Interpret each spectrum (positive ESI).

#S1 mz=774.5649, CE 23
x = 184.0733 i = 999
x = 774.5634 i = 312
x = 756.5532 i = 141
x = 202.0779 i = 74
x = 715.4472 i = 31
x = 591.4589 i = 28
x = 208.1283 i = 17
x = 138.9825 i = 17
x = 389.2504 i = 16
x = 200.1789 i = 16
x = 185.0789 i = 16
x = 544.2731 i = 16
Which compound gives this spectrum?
Probably PC 34:2;O, C42H80NO9P, as [M+H]+. Retention 351 s.
Peaks:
- 184.0733 = C5H15NO4P+
- 756.5532 = C42H79NO8P+ (H2O lost)
- 774.5634 = precursor

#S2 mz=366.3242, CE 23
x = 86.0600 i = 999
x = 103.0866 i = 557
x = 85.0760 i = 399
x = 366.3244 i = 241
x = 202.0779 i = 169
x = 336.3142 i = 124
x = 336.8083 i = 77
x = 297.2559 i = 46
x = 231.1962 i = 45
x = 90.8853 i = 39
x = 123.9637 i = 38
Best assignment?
Precursor loses CH2O to 336.3142. No confident formula. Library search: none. Retention 353 s.

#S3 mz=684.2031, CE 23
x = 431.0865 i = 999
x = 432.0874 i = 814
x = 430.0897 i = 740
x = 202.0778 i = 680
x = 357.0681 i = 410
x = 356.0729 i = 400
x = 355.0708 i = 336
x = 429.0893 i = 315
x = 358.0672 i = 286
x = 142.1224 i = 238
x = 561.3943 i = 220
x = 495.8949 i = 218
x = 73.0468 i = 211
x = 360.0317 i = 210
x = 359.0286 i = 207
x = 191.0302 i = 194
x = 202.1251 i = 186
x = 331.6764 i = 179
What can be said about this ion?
Likely siloxane background ion. A better scan would help confirm this. Retention 353 s.

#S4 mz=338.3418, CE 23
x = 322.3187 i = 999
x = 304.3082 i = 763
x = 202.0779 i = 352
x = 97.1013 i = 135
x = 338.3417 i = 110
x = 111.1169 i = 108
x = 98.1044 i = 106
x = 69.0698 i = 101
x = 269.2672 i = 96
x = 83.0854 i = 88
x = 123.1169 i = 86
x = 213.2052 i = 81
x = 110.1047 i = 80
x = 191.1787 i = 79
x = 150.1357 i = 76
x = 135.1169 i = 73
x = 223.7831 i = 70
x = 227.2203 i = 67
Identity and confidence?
Composition C22H44NO+; not identified further. A better scan would help confirm this. Much of the strong signal is not assigned to this ion. Retention 353 s.

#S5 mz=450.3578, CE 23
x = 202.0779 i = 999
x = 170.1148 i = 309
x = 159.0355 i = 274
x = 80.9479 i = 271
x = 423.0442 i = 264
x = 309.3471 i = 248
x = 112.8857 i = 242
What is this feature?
Ion formula probably C27H48NO4+. Much of the strong signal is not assigned to this ion. Retention 354 s.

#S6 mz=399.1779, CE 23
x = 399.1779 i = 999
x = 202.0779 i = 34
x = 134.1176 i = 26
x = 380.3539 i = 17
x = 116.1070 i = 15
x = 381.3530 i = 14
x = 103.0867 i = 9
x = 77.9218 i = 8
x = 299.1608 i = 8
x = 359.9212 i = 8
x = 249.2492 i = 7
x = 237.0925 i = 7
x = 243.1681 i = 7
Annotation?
No confident formula. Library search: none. Retention 354 s.

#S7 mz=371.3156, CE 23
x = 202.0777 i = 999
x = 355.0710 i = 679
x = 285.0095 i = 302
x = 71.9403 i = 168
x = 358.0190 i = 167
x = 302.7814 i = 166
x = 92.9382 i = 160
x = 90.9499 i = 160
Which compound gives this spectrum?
Likely siloxane background ion. Retention 355 s.

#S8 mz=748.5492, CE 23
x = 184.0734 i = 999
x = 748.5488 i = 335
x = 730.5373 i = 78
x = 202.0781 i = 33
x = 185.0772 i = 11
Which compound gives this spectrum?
A weak lead: PS O-34:1, C40H78NO9P, [M+H]+. Retention 355 s.
Peaks:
- 184.0734 = C5H15NO4P+
- 730.5373 = C40H77NO8P+ (H2O lost)
- 748.5488 = precursor

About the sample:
Species: Homo sapiens
Acquired on: Thermo Orbitrap Exploris 240
Treatment: HCMV infection (TB40/E-GFP)
Time: 72 hours post infection
Strain: HFF-hTERT fibroblasts
Material: cultured fibroblast cells
Sample: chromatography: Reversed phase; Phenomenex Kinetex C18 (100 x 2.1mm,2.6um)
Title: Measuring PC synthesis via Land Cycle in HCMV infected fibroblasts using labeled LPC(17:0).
